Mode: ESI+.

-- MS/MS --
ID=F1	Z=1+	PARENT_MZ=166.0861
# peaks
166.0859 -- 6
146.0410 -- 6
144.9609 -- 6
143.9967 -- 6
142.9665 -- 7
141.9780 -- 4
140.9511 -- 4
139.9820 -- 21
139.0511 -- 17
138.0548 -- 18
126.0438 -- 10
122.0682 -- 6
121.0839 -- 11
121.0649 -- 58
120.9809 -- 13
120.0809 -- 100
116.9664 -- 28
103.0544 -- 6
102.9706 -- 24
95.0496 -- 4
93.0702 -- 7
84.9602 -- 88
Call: Losses from the precursor: C2H4 to 138.0548, CH3NO to 121.0649, CH2O2 to 120.0809. [M+H]+ of C9H11NO2, probably Phenylalanine, NC(Cc1ccccc1)C(=O)O. Some main peaks are unassigned, so the spectrum may be mixed. RT = 75 s

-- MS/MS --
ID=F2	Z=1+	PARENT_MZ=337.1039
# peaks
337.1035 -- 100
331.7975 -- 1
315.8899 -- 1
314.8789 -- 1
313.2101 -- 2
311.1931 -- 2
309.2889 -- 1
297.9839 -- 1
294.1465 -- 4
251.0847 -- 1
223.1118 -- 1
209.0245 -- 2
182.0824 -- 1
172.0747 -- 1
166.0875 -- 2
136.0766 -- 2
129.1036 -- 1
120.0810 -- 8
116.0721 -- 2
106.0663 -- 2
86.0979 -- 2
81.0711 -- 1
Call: By mass alone: 166.0875 C9H12NO2+, 120.0810 C8H10N+, 106.0663 C7H8N+. RT = 76 s

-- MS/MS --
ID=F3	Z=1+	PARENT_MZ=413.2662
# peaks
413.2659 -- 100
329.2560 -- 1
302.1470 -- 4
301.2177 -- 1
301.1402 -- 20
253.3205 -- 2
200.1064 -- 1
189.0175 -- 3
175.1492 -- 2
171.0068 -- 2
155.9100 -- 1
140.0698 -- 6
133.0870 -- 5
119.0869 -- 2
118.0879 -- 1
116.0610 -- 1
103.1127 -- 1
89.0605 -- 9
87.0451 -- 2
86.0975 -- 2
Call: [M+Na]+ of C24H38O4; a weak lead is Dioctyl Phthalate, CCCCCCCCOC(=O)c1ccccc1C(=O)OCCCCCCCC or something close to it. (p = 0.69). RT = 77 s.
Chance of each structure for C24H38O4 [M+Na]+: 32% Dioctyl Phthalate, CCCCCCCCOC(=O)c1ccccc1C(=O)OCCCCCCCC; 5% dioctyl benzene-1,4-dicarboxylate, CCCCCCCCOC(=O)c1ccc(C(=O)OCCCCCCCC)cc1; 5% Bis(2-ethylhexyl) terephthalate, CCCCC(CC)COC(=O)c1ccc(C(=O)OCC(CC)CCCC)cc1; 58% other

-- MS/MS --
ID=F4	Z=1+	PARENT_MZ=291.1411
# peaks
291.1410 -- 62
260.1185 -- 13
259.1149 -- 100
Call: Losses from the precursor: CH4O to 259.1149. Best ion formula, uncertain: C11H24NaO7+. (p = 0.58). RT = 78 s

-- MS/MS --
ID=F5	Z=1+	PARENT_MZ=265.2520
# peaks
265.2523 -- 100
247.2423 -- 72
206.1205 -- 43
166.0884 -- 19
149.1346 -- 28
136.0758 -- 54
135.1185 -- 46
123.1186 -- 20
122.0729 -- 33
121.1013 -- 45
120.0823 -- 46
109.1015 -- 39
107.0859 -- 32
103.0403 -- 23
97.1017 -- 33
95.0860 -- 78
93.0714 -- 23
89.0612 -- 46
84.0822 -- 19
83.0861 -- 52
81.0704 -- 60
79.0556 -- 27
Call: Losses from the precursor: H2O to 247.2423. By mass alone: 95.0860 C7H11+, 83.0861 C6H11+, 81.0704 C6H9+. RT = 79 s

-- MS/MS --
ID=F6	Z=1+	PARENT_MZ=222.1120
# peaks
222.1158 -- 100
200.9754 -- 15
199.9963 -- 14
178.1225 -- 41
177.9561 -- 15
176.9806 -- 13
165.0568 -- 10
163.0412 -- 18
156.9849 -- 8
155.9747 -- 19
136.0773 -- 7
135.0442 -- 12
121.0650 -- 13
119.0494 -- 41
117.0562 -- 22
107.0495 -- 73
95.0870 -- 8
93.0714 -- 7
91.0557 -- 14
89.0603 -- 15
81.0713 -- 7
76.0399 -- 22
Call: Losses from the precursor: CO2 to 178.1225. By mass alone: 107.0495 C7H7O+, 89.0603 C4H9O2+, 76.0399 C2H6NO2+. Tentative formulas, best first: C12H16NO3+, score 0.51. If right, neutral C12H15NO3, [M+H]+. RT = 79 s

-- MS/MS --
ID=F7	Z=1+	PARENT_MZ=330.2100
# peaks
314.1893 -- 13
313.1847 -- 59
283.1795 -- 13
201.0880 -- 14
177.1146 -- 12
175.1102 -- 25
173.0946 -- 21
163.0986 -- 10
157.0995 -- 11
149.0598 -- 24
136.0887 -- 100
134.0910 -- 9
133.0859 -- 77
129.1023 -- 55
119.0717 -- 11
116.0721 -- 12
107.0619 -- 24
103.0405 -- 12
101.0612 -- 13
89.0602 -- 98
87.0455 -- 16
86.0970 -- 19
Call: Losses from the precursor: NH3 to 313.1847. By mass alone: 89.0602 C4H9O2+, 86.0970 C5H12N+. RT = 80 s

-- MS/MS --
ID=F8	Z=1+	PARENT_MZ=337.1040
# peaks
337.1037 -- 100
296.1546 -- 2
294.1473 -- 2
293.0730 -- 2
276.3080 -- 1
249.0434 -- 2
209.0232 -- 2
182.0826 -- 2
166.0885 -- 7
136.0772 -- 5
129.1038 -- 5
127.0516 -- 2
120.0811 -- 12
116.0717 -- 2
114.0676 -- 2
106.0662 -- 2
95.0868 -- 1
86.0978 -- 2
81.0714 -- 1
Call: By mass alone: 120.0811 C8H10N+, 116.0717 C5H10NO2+, 106.0662 C7H8N+. RT = 82 s

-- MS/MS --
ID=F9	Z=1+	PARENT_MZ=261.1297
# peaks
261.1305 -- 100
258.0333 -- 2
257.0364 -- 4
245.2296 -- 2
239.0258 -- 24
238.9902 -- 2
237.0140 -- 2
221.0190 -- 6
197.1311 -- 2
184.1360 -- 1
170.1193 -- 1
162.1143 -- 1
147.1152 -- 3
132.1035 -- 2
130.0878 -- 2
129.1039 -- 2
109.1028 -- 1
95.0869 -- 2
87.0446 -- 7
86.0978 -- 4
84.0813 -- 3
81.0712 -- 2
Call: No confident match or formula. RT = 82 s

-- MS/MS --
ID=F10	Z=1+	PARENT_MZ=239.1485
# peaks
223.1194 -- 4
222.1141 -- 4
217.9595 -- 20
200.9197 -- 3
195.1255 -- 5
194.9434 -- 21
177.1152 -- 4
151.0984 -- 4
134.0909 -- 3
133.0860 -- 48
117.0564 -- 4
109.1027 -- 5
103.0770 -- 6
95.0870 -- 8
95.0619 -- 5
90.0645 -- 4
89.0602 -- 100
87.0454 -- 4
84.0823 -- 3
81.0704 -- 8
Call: [M+H]+ of C10H22O6, probably pentaethylene glycol, OCCOCCOCCOCCOCCO. (p = 0.75). RT = 83 s.
Chance of each structure for C10H22O6 [M+H]+: 75% pentaethylene glycol, OCCOCCOCCOCCOCCO; 25% other

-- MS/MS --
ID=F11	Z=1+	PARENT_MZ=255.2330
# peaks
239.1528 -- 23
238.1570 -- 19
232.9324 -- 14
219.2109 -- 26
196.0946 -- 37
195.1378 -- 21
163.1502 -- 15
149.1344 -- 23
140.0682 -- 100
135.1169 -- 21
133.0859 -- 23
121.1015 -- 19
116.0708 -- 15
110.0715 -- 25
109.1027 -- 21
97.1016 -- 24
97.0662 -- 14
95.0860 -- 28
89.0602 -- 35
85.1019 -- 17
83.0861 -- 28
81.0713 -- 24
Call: Best ion formula, uncertain: C16H31O2+. This scan alone may not settle the call. Some main peaks are unassigned, so the spectrum may be mixed. RT = 84 s

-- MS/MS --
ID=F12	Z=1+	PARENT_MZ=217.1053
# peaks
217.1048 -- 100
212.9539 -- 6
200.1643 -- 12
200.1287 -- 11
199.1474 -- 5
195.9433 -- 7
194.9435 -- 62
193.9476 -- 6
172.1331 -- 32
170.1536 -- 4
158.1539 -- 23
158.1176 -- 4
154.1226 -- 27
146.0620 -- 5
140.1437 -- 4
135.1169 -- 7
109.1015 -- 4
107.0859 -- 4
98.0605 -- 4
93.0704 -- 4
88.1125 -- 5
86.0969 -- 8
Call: Likely inorganic or metal-containing ion. This scan alone may not settle the call. (p = 0.78). RT = 84 s

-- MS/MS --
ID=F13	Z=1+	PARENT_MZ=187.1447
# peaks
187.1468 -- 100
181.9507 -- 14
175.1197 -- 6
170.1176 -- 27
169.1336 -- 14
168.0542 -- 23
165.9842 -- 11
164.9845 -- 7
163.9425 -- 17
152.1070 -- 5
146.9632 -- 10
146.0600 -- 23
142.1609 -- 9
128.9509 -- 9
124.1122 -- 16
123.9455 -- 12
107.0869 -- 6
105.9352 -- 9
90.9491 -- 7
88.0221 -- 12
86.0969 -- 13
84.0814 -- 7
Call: Losses from the precursor: NH3 to 170.1176, H2O to 169.1336, H2O + NH3 to 152.1070. By mass alone: 124.1122 C8H14N+, 86.0969 C5H12N+, 84.0814 C5H10N+. RT = 84 s

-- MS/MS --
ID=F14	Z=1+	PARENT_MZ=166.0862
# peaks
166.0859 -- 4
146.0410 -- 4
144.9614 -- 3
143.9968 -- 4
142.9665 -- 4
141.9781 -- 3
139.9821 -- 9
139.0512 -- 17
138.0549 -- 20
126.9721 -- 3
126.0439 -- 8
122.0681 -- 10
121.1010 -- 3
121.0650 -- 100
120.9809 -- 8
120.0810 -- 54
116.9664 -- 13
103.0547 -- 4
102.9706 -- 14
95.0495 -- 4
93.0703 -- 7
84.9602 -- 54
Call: Losses from the precursor: C2H4 to 138.0549, CH3NO to 121.0650, CH2O2 to 120.0810. C9H12NO2+; most likely C9H11NO2 as [M+H]+. No structure assigned. (p = 0.79). RT = 84 s.
Chance of each structure for C9H11NO2 [M+H]+: 27% Phenylalanine, NC(Cc1ccccc1)C(=O)O; 3% N-Formyltyramine, O=CNCCc1ccc(O)cc1; 70% other

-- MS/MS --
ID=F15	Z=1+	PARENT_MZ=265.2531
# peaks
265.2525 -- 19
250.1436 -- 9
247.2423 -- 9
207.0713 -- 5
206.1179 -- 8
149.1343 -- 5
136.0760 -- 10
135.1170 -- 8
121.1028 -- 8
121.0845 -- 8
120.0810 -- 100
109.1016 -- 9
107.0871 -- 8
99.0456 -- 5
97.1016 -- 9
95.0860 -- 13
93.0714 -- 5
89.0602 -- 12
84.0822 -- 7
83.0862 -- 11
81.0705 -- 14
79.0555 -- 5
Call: By mass alone: 95.0860 C7H11+, 83.0862 C6H11+, 81.0705 C6H9+. RT = 87 s

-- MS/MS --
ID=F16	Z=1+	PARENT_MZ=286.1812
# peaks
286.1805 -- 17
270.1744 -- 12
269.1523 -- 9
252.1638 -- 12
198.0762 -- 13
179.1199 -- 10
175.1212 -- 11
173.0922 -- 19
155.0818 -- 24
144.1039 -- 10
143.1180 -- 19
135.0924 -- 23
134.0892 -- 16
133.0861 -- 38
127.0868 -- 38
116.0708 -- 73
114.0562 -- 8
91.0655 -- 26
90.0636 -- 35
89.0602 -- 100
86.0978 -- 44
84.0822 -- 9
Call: By mass alone: 116.0708 C5H10NO2+, 89.0602 C4H9O2+. RT = 87 s

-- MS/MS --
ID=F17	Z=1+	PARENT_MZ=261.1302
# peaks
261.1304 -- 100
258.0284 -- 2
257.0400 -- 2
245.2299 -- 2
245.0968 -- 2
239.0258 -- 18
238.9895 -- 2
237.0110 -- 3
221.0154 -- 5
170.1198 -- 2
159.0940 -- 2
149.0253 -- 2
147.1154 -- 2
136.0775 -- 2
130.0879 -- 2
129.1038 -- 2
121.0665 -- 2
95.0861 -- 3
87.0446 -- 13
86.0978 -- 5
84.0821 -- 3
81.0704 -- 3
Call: By mass alone: 95.0861 C7H11+, 81.0704 C6H9+. RT = 88 s

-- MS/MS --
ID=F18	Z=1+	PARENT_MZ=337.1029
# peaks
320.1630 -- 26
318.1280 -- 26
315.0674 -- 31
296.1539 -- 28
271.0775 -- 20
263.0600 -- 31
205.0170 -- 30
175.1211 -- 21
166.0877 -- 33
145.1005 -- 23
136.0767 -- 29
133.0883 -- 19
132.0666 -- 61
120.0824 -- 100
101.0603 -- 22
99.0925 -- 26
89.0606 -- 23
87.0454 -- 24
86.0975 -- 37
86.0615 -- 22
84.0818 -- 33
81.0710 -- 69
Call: By mass alone: 132.0666 C5H10NO3+, 86.0975 C5H12N+, 84.0818 C5H10N+. RT = 89 s

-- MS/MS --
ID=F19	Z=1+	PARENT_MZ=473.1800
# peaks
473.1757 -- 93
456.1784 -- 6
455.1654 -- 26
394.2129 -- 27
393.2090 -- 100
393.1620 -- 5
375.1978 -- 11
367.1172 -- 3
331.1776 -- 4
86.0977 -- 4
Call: Tentative formulas, best first: C23H31ClN2NaO5+, score 0.12. RT = 90 s

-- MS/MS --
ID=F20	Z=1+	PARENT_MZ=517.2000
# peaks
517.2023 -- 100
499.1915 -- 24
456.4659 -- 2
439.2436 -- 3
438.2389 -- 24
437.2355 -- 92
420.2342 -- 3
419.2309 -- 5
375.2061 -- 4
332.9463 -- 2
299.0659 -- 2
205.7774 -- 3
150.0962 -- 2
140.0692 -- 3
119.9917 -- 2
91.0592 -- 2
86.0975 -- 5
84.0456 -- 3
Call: Losses from the precursor: H2O to 499.1915, HPO3 to 437.2355. By mass alone: 86.0975 C5H12N+. RT = 90 s

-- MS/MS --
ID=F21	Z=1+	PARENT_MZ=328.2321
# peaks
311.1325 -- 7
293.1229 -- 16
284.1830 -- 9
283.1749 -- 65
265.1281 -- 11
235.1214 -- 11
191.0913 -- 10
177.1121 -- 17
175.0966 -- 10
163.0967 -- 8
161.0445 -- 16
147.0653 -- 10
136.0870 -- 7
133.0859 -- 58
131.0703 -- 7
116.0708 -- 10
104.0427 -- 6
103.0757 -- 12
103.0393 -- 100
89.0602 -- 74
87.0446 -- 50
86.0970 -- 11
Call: Losses from the precursor: C2H7N to 283.1749. C14H34NO7+; most likely C14H30O7 as [M+NH4]+. No structure assigned. This scan alone may not settle the call. (p = 0.72). RT = 92 s.
Chance of each structure for C14H30O7 [M+NH4]+: 25% CCOCCOCCOCCOCCOCCOCCO; 75% other

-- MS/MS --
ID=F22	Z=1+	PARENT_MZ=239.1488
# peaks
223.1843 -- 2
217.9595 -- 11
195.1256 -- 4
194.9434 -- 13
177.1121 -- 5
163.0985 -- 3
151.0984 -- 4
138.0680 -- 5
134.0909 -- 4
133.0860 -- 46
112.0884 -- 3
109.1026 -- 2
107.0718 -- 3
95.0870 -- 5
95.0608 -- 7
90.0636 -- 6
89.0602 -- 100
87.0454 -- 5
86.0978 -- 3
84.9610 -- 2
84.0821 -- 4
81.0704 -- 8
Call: [M+H]+ of C10H22O6, probably pentaethylene glycol, OCCOCCOCCOCCOCCO. (p = 0.75). RT = 93 s.
Chance of each structure for C10H22O6 [M+H]+: 75% pentaethylene glycol, OCCOCCOCCOCCOCCO; 25% other

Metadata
Organism: Homo sapiens
Acquired on: Q Exactive
Preparation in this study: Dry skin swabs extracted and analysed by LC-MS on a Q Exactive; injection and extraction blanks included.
Clinical group: post rupture
Time: 16 days since placement
Material: skin swab, left hip (dry swab)
Project: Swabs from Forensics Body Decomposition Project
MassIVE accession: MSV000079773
